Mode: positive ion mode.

{"spectrum": "F1", "precMz": 311.2576, "chargeState": "1+", "peaks": {"81.070": [75, "C6H9+"], "83.086": [27, "C6H11+"], "95.086": [89, "C7H11+"], "97.101": [41, "C7H13+"], "99.080": [48, "C6H11O+"], "107.085": [35, "C8H11+"], "109.101": [60, "C8H13+"], "123.117": [30, "C9H15+ loss of C10H20O3"], "125.096": [39, "C8H13O+ loss of C11H22O2"], "135.117": [37, "C10H15+ loss of C9H20O3"], "147.117": [33, "C11H15+ loss of C8H20O3"], "261.221": [40, "C18H29O+ loss of CH6O2"], "270.279": 79, "279.231": [100, "C18H31O2+ loss of CH4O"]}}
Annotation: Tentatively the lipid FA 18:2;O methyl ester (C19H34O3, [M+H]+). Estimated probability 0.52. Retention 341 s.

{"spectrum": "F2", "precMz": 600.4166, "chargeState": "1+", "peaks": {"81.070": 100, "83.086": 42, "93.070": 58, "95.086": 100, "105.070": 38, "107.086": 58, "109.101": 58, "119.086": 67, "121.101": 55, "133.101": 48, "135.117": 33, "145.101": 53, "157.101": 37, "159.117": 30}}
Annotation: Low-mass fragments fit 159.117 C12H15+, 157.101 C12H13+, 145.101 C11H13+, 135.117 C10H15+, 133.101 C10H13+, 121.101 C9H13+, 119.086 C9H11+, 109.101 C8H13+, 107.086 C8H11+, 105.070 C8H9+, 95.086 C7H11+, 93.070 C7H9+, 83.086 C6H11+, 81.070 C6H9+. Retention 343 s.

{"spectrum": "F3", "precMz": 355.2839, "chargeState": "1+", "peaks": {"81.070": [97, "C6H9+"], "83.086": [29, "C6H11+"], "93.070": [26, "C7H9+"], "95.086": [100, "C7H11+"], "109.101": [68, "C8H13+"], "121.101": [40, "C9H13+"], "123.117": [35, "C9H15+"], "133.101": [27, "C10H13+"], "135.117": [27, "C10H15+"], "161.132": [27, "C12H17+ loss of C9H22O4"], "245.226": [58, "C18H29+ loss of C3H10O4"], "263.237": [59, "C18H31O+ loss of C3H8O3"], "337.273": [36, "C21H37O3+ loss of H2O"], "355.282": [31, "C21H39O4+ (precursor)"]}}
Annotation: Ion C21H39O4+, likely [M+H]+ of C21H38O4; structure open. Estimated probability 0.95. Retention 332 s.

{"spectrum": "F4", "precMz": 352.2845, "chargeState": "1+", "peaks": {"81.070": [12, "C6H9+"], "90.055": [100, "C3H8NO2+"], "91.059": 3, "93.070": [4, "C7H9+"], "95.085": [12, "C7H11+"], "107.086": 3, "109.101": [8, "C8H13+"], "121.101": [4, "C9H13+"], "123.117": [4, "C9H15+"], "133.101": 3, "161.132": 3, "245.226": [4, "C18H29+ loss of C3H9NO3"], "263.236": [4, "C18H31O+ loss of C3H7NO2"], "352.285": [4, "C21H38NO3+ (precursor)"]}}
Annotation: Tentatively the lipid FA 18:2 amide of alanine (C21H37NO3, [M+H]+). Estimated probability 0.62. Retention 330 s.

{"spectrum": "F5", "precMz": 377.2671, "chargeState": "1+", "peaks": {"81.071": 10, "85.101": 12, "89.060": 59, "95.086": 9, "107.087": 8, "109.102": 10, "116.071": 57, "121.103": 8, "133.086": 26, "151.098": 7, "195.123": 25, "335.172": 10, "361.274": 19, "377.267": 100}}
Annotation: The ion is C21H38NaO4+. Another ion of the same compound would help confirm this. Retention 334 s.

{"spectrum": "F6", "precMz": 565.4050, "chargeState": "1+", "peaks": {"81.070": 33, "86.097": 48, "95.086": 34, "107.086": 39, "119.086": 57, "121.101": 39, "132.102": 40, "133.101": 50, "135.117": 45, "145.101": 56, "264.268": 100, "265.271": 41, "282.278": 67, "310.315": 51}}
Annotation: Low-mass fragments fit 145.101 C11H13+, 135.117 C10H15+, 133.101 C10H13+, 121.101 C9H13+, 119.086 C9H11+, 107.086 C8H11+, 95.086 C7H11+, 86.097 C5H12N+, 81.070 C6H9+. Retention 343 s.

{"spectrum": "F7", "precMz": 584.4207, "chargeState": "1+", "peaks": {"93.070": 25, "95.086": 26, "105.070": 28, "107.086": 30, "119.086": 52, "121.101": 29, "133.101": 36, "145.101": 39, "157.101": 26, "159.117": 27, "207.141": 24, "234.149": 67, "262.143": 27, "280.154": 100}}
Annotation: Low-mass fragments fit 159.117 C12H15+, 157.101 C12H13+, 145.101 C11H13+, 133.101 C10H13+, 121.101 C9H13+, 119.086 C9H11+, 107.086 C8H11+, 105.070 C8H9+, 95.086 C7H11+, 93.070 C7H9+. Retention 338 s.

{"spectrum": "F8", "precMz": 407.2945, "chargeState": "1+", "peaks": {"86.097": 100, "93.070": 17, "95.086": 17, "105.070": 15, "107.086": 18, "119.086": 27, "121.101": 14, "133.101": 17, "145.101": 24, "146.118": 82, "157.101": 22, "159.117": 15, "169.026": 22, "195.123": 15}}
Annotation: Low-mass fragments fit 159.117 C12H15+, 157.101 C12H13+, 145.101 C11H13+, 133.101 C10H13+, 121.101 C9H13+, 119.086 C9H11+, 107.086 C8H11+, 105.070 C8H9+, 95.086 C7H11+, 93.070 C7H9+, 86.097 C5H12N+. Formula candidates: C20H43N2O4S+, score 0.14. Retention 341 s.

{"spectrum": "F9", "precMz": 382.3306, "chargeState": "1+", "peaks": {"81.070": [17, "C6H9+"], "83.086": [10, "C6H11+"], "95.085": [21, "C7H11+"], "97.101": [9, "C7H13+"], "107.085": [8, "C8H11+"], "109.101": [16, "C8H13+"], "118.086": [100, "C5H12NO2+"], "121.101": [10, "C9H13+"], "123.117": [8, "C9H15+"], "135.118": 16, "147.117": [16, "C11H15+"], "161.132": [13, "C12H17+"], "175.149": [8, "C13H19+"], "382.332": [20, "C23H44NO3+ (precursor)"]}}
Annotation: Tentatively the lipid FA 18:1 amide of norvaline (C23H43NO3, [M+H]+). Estimated probability 0.52. Retention 344 s.

{"spectrum": "F10", "precMz": 499.3747, "chargeState": "1+", "peaks": {"81.070": [10, "C6H9+"], "95.086": [11, "C7H11+"], "163.112": [15, "C11H15O+"], "181.122": [9, "C11H17O2+"], "190.123": [26, "C12H16NO+"], "208.133": [19, "C12H18NO2+"], "236.128": [80, "C13H18NO3+"], "237.131": 12, "244.191": [11, "C13H26NO3+"], "254.139": [100, "C13H20NO4+"], "255.142": 16, "277.216": [9, "C18H29O2+"], "310.201": [20, "C17H28NO4+ loss of C10H23NO2"], "335.219": [13, "C15H31N2O6+ loss of C12H20"]}}
Annotation: Tentative composition C27H51N2O6+. Estimated probability 0.61. Retention 341 s.

{"spectrum": "F11", "precMz": 674.4625, "chargeState": "1+", "peaks": {"83.049": [11, "C5H7O+"], "107.049": [13, "C7H7O+ hydroxybenzyl"], "163.112": [28, "C11H15O+"], "219.174": [15, "C15H23O+ (piece *Cc1cc(C(C)(C)C)c(O)c(C(C)(C)C)c1)"], "267.122": [100, "C14H19O5+"], "268.126": 15, "323.185": [84, "C18H27O5+"], "324.188": 17, "415.175": 33, "433.186": [19, "C23H29O8+"], "471.238": 25, "489.248": [13, "C27H37O8+ loss of C12H27N"], "527.300": 29, "528.303": 11}}
Annotation: Likely CC(C)(C)c1cc(CCC(=O)OCC(CO)(CO)COC(=O)CCc2cc(C(C)(C)C)c(O)c(C(C)(C)C)c2)cc(C(C)(C)C)c1O (C39H60O8, [M+NH4]+). Class: Benzene and substituted derivatives. Estimated probability 0.75. Retention 337 s.
Possible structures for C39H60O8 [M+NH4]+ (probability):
  CC(C)(C)c1cc(CCC(=O)OCC(CO)(CO)COC(=O)CCc2cc(C(C)(C)C)c(O)c(C(C)(C)C)c2)cc(C(C)(C)C)c1O: 75%
  something else: 25%

{"spectrum": "F12", "precMz": 408.3675, "chargeState": "1+", "peaks": {"81.070": [64, "C6H9+"], "89.060": 100, "93.070": [32, "C7H9+"], "95.086": [70, "C7H11+"], "107.086": [48, "C8H11+"], "109.101": [70, "C8H13+"], "119.086": [33, "C9H11+"], "121.101": [52, "C9H13+"], "123.117": [33, "C9H15+"], "133.086": 46, "135.117": [42, "C10H15+"], "149.135": 41, "195.123": [61, "C8H19O5+"], "391.345": 33}}
Annotation: Tentatively 2-[2-[2-(2-tetradecoxyethoxy)ethoxy]ethoxy]ethanol, CCCCCCCCCCCCCCOCCOCCOCCOCCO or a related isomer (C22H46O5, [M+NH4]+). Class: Organooxygen compounds. This scan alone may not settle the call. Estimated probability 0.63. Retention 345 s.
Possible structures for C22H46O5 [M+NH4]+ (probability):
  2-[2-[2-(2-tetradecoxyethoxy)ethoxy]ethoxy]ethanol, CCCCCCCCCCCCCCOCCOCCOCCOCCO: 63%
  something else: 37%

{"spectrum": "F13", "precMz": 400.3784, "chargeState": "1+", "peaks": {"81.070": [9, "C6H9+"], "83.086": [9, "C6H11+"], "95.085": [11, "C7H11+"], "139.039": 12, "144.138": [100, "C8H18NO+"], "145.142": 9, "252.268": [9, "C17H34N+ loss of C7H16O3"], "264.268": 8, "270.279": [14, "C17H36NO+ loss of C7H14O2"], "282.279": [71, "C18H36NO+ loss of C6H14O2"], "283.283": 17, "300.289": [90, "C18H38NO2+ loss of C6H12O"], "301.292": 23, "400.378": [80, "C24H50NO3+ (precursor)"]}}
Annotation: Ion C24H50NO3+, likely [M+H]+ of C24H49NO3; structure open. Estimated probability 0.80. Retention 338 s.

{"spectrum": "F14", "precMz": 473.3346, "chargeState": "1+", "peaks": {"81.070": [10, "C6H9+"], "95.086": [12, "C7H11+"], "107.085": [8, "C8H11+"], "109.101": [10, "C8H13+"], "119.085": [7, "C9H11+"], "120.081": [9, "C8H10N+"], "121.101": [7, "C9H13+"], "134.982": 14, "135.117": [8, "C10H15+"], "165.091": [38, "C10H13O2+"], "205.122": [10, "C13H17O2+"], "289.062": 7, "419.199": 8, "473.334": [100, "C26H46N2NaO4+ (precursor)"]}}
Annotation: Ion C26H46N2NaO4+, likely [M+Na]+ of C26H46N2O4; structure open. Class: Carboxylic acids and derivatives. Another ion of the same compound would help confirm this. Estimated probability 0.86. Retention 337 s.

{"spectrum": "F15", "precMz": 728.5218, "chargeState": "1+", "peaks": {"79.054": [13, "C6H7+"], "81.070": [59, "C6H9+"], "83.086": [11, "C6H11+"], "93.070": [18, "C7H9+"], "95.085": [50, "C7H11+"], "107.085": [13, "C8H11+"], "109.101": [24, "C8H13+"], "121.101": [14, "C9H13+"], "123.117": [14, "C9H15+"], "169.026": [16, "C4H10O5P+"], "263.236": [11, "C18H31O+"], "599.503": [100, "C39H67O4+ loss of CH8NO4P"], "600.506": 51, "601.517": [35, "C39H69O4+ loss of CH6NO4P"]}}
Annotation: Tentative composition C40H75NO8P+. Estimated probability 0.85. Retention 334 s.

{"spectrum": "F16", "precMz": 617.5134, "chargeState": "1+", "peaks": {"81.070": [63, "C6H9+"], "83.086": [28, "C6H11+"], "93.070": [31, "C7H9+"], "95.086": [62, "C7H11+"], "97.101": [21, "C7H13+"], "107.086": [27, "C8H11+"], "109.101": [40, "C8H13+"], "119.086": [22, "C9H11+"], "121.101": [34, "C9H13+"], "133.101": [21, "C10H13+"], "135.117": [28, "C10H15+"], "339.289": [20, "C21H39O3+"], "599.504": [24, "C39H67O4+ loss of H2O"], "617.514": [100, "C39H69O5+ (precursor)"]}}
Annotation: Tentative composition C39H69O5+. Estimated probability 0.70. Retention 336 s.

{"spectrum": "F17", "precMz": 486.4150, "chargeState": "1+", "peaks": {"81.070": [6, "C6H9+"], "95.086": [8, "C7H11+"], "198.149": [20, "C11H20NO2+"], "230.175": [100, "C12H24NO3+"], "231.178": 15, "252.268": [6, "C17H34N+"], "264.268": [7, "C18H34N+"], "270.279": [11, "C17H36NO+"], "282.279": [55, "C18H36NO+"], "283.282": 12, "300.289": [63, "C18H38NO2+ loss of C10H18O3"], "301.292": 16, "468.405": [6, "C28H54NO4+ loss of H2O"], "486.415": [97, "C28H56NO5+ (precursor)"]}}
Annotation: Tentatively the lipid Cer 28:1;O4 (C28H55NO5, [M+H]+). Estimated probability 0.54. Retention 333 s.

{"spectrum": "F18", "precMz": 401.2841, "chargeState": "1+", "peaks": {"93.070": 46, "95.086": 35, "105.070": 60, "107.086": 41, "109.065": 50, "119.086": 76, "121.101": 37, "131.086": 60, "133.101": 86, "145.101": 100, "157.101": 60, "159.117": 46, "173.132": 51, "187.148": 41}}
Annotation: Formula candidates: C29H37O+, score 0.80. Under C29H37O+: main product ions: 187.148 C14H19+, 173.132 C13H17+, 159.117 C12H15+, 157.101 C12H13+, 145.101 C11H13+, 133.101 C10H13+, 131.086 C10H11+, 121.101 C9H13+, 119.086 C9H11+, 109.065 C7H9O+, 107.086 C8H11+, 105.070 C8H9+, 95.086 C7H11+, 93.070 C7H9+. Retention 334 s.

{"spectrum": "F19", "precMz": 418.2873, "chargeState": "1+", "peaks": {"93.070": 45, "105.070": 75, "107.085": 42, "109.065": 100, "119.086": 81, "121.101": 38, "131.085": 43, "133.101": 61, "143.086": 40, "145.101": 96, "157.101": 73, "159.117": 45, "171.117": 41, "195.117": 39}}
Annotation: Low-mass fragments fit 171.117 C13H15+, 159.117 C12H15+, 157.101 C12H13+, 145.101 C11H13+, 143.086 C11H11+, 133.101 C10H13+, 131.085 C10H11+, 121.101 C9H13+, 119.086 C9H11+, 107.085 C8H11+, 105.070 C8H9+, 93.070 C7H9+. Formula candidates: C26H41ClNO+, score 0.10. Retention 333 s.

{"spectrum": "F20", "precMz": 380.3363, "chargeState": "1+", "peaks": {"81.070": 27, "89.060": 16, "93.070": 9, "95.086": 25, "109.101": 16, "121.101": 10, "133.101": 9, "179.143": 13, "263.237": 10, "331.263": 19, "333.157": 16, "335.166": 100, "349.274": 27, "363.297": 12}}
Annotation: The ion is C20H46NO5+. Much of the strong signal is not assigned to this ion. Retention 331 s.

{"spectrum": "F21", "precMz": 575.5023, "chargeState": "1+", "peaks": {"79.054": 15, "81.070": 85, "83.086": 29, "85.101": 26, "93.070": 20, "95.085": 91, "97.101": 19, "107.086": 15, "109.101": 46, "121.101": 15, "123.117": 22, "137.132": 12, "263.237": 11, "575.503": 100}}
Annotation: Formula candidates: C37H67O4+, score 0.79. Under C37H67O4+: fragment formulas: 263.237 C18H31O+, 137.132 C10H17+, 123.117 C9H15+, 121.101 C9H13+, 109.101 C8H13+, 107.086 C8H11+, 97.101 C7H13+, 95.085 C7H11+, 93.070 C7H9+, 85.101 C6H13+, 83.086 C6H11+, 81.070 C6H9+, 79.054 C6H7+. Retention 334 s.

{"spectrum": "F22", "precMz": 326.3048, "chargeState": "1+", "peaks": {"81.070": [22, "C6H9+"], "83.086": [22, "C6H11+"], "90.055": [51, "C3H8NO2+"], "93.070": [12, "C7H9+"], "95.085": [26, "C7H11+"], "97.101": [14, "C7H13+"], "107.086": [10, "C8H11+"], "109.101": [15, "C8H13+"], "121.101": [15, "C9H13+"], "135.117": [12, "C10H15+ loss of C10H25NO2"], "279.236": 9, "308.294": [19, "C20H38NO+ loss of H2O"], "309.283": 37, "326.305": [100, "C20H40NO2+ (precursor)"]}}
Annotation: Tentatively the lipid NAE 18:1 (C20H39NO2, [M+H]+). Estimated probability 0.51. Retention 336 s.

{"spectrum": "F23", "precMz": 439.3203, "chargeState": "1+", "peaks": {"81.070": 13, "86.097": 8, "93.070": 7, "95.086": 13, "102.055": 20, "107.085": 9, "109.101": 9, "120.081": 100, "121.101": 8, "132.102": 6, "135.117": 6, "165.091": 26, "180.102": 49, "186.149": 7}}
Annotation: Low-mass fragments fit 135.117 C10H15+, 121.101 C9H13+, 120.081 C8H10N+, 109.101 C8H13+, 107.085 C8H11+, 102.055 C4H8NO2+, 95.086 C7H11+, 93.070 C7H9+, 86.097 C5H12N+, 81.070 C6H9+. Retention 339 s.

{"spectrum": "F24", "precMz": 349.2741, "chargeState": "1+", "peaks": {"81.070": [4, "C6H9+"], "95.086": [5, "C7H11+"], "109.065": [4, "C7H9O+"], "123.080": [28, "C8H11O+"], "179.143": [40, "C12H19O+ loss of C10H18O2"], "180.146": 6, "182.045": 9, "210.112": 5, "235.169": [24, "C15H23O2+ loss of C7H14O"], "238.107": 12, "293.210": [19, "C18H29O3+ loss of C4H8"], "294.214": 4, "331.263": [5, "C22H35O2+ loss of H2O"], "349.274": [100, "C22H37O3+ (precursor)"]}}
Annotation: Ion C22H37O3+, likely [M+H]+ of C22H36O3; structure open. Estimated probability 0.77. Retention 340 s.
Possible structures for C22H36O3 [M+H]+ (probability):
  CCCC=Cc1oc(CCCCCCCCCCC(=O)O)c(C)c1C: 41%
  something else: 59%

{"spectrum": "F25", "precMz": 423.2698, "chargeState": "1+", "peaks": {"81.070": [20, "C6H9+"], "95.086": [22, "C7H11+"], "107.085": [13, "C8H11+"], "109.101": [16, "C8H13+"], "113.000": 43, "165.091": [24, "C10H13O2+"], "167.070": [25, "C9H11O3+"], "169.026": 100, "179.143": [11, "C12H19O+"], "207.100": 12, "250.144": 17, "313.273": [47, "C19H37O3+ loss of C3H3NaO3"], "331.263": [11, "C22H35O2+ loss of H5NaO4"], "389.266": 35}}
Annotation: Tentative composition C22H40NaO6+. Another ion of the same compound would help confirm this. Estimated probability 0.54. Retention 332 s.

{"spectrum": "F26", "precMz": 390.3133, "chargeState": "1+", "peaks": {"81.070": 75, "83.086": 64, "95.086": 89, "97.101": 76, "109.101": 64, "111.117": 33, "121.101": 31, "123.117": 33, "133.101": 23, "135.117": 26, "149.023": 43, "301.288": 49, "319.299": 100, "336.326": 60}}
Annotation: Low-mass fragments fit 135.117 C10H15+, 133.101 C10H13+, 123.117 C9H15+, 121.101 C9H13+, 111.117 C8H15+, 109.101 C8H13+, 97.101 C7H13+, 95.086 C7H11+, 83.086 C6H11+, 81.070 C6H9+. Retention 338 s.

{"spectrum": "F27", "precMz": 473.2636, "chargeState": "1+", "peaks": {"81.070": [8, "C6H9+"], "83.086": [8, "C6H11+"], "93.070": [4, "C7H9+"], "95.085": [10, "C7H11+"], "97.101": [7, "C7H13+"], "107.086": [4, "C8H11+"], "109.101": [6, "C8H13+"], "121.101": [7, "C9H13+"], "134.982": [100, "CH5NaO4P+"], "135.117": [6, "C10H15+"], "339.289": [40, "C21H39O3+ loss of CH4NaO4P"], "340.293": 11, "361.271": [5, "C21H38NaO3+ loss of CH5O4P"], "473.264": [36, "C22H43NaO7P+ (precursor)"]}}
Annotation: Tentatively CCCCCCCCC=CCCCCCCCC(=O)OCC(O)COP(=O)(O)OC or a related isomer (C22H43O7P, [M+Na]+). Class: Glycerophospholipids. Estimated probability 0.52. Retention 330 s.
Possible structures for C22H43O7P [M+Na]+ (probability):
  CCCCCCCCC=CCCCCCCCC(=O)OCC(O)COP(=O)(O)OC: 36%
  CCCCCCCCC=CCCCCCCCC(=O)OC(CO)COP(=O)(O)OC: 16%
  something else: 48%

{"spectrum": "F28", "precMz": 451.2815, "chargeState": "1+", "peaks": {"81.070": [13, "C6H9+"], "83.086": [15, "C6H11+"], "93.070": [6, "C7H9+"], "95.086": [15, "C7H11+"], "97.101": [11, "C7H13+"], "107.085": [5, "C8H11+"], "109.101": [8, "C8H13+"], "113.000": [29, "CH6O4P+"], "121.101": [11, "C9H13+"], "135.117": [9, "C10H15+"], "149.132": [4, "C11H17+"], "169.026": [47, "C4H10O5P+"], "339.289": [100, "C21H39O3+ loss of CH5O4P"], "340.293": 28}}
Annotation: Tentatively CCCCCCCCC=CCCCCCCCC(=O)OCC(O)COP(=O)(O)OC or a related isomer (C22H43O7P, [M+H]+). Class: Glycerophospholipids. Estimated probability 0.63. Retention 329 s.
Possible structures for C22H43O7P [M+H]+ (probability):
  CCCCCCCCC=CCCCCCCCC(=O)OCC(O)COP(=O)(O)OC: 63%
  CCCCCCCCC=CCCCCCCCC(=O)OC(CO)COP(=O)(O)OC: 8%
  something else: 29%

{"spectrum": "F29", "precMz": 804.5504, "chargeState": "1+", "peaks": {"81.070": [15, "C6H9+"], "86.097": [46, "C5H12N+"], "93.070": [5, "C7H9+"], "95.086": [11, "C7H11+"], "109.101": [6, "C8H13+"], "146.982": [100, "C2H5NaO4P+"], "184.073": 34, "599.503": 7, "621.485": 38, "622.489": 22, "623.497": 5, "745.477": [19, "C41H71NaO8P+ loss of C3H9N"], "746.483": [11, "C41H72NaO8P+•"], "804.551": [17, "C44H80NNaO8P+ (precursor)"]}}
Annotation: Ion C44H80NNaO8P+, likely [M+Na]+ of C44H80NO8P; structure open. Class: Glycerophospholipids. Estimated probability 0.72. Retention 331 s.

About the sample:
Source: Zea mays with Bacillus subtilis
Acquired on: Q-Exactive
Preparation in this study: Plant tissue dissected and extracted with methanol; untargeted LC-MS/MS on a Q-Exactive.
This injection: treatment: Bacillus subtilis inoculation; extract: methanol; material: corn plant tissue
Data set: Corn-Bacillus Interaction V
